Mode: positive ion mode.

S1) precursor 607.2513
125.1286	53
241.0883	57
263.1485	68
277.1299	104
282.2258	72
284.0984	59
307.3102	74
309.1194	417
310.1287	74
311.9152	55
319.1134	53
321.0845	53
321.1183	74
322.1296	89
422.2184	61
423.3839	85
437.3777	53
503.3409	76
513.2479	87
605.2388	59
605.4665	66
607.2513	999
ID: Ion formula probably C33H36N4NaO6+. Class: Tetrapyrroles and derivatives. RT = 693 s.
Peak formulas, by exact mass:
- 241.0883 C7H14N4NaO4+
- 284.0984 C13H15N3NaO3+
- 513.2479 C30H33N4O4+ (loss of C3H3NaO2)
- 607.2513 C33H36N4NaO6+ precursor

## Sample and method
Organism: Mus musculus
Instrument: maXis
Sample metadata: health: autism spectrum disorder model
Study: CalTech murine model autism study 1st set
